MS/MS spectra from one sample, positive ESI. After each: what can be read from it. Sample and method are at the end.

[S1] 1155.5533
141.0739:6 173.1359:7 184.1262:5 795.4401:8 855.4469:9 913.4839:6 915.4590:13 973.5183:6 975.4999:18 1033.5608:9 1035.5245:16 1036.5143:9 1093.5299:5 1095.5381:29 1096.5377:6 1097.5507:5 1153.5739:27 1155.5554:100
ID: Tentative composition C55H88NaO24+. Estimated probability 0.58. Retention 6.7 min.
Fragment ions: 795.4401 = C38H67O17+; 855.4469 = C45H68NaO14+; 913.4839 = C39H77O23+; 1033.5608 = C51H85O21+; 1036.5143 = C51H81NaO20+•; 1155.5554 = precursor

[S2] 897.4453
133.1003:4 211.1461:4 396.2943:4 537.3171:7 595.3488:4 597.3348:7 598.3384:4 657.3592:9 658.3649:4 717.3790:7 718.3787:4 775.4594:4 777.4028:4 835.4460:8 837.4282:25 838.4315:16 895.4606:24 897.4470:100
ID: Mass differences fit C6H12O6 to 717.3790. No confident formula. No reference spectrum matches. Retention 6.7 min.

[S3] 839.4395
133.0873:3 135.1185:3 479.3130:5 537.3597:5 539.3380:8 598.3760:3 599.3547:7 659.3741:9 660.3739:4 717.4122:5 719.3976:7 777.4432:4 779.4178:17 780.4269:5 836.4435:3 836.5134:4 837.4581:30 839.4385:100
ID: Tentative composition C41H68NaO16+. This scan alone may not settle the call. Estimated probability 0.79. Retention 6.7 min.
Fragment ions: 479.3130 = C29H44NaO4+; 537.3597 = C27H53O10+; 599.3547 = C33H52NaO8+; 659.3741 = C35H56NaO10+; 660.3739 = C33H56O13+•; 779.4178 = C39H64NaO14+ loss of C2H4O2; 839.4385 = precursor

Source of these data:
Sample origin: Homo sapiens
Mass spectrometer: maXis impact HD
Study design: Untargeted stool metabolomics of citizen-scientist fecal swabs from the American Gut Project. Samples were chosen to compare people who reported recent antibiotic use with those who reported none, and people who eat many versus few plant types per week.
Extract: 90% ethanol-water
Material: stool (fecal swab)
Method: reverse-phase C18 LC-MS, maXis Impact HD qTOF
Dataset: American Gut Phase 1 - Metabolomics
Keywords: human, stool, fecal, metabolome
MassIVE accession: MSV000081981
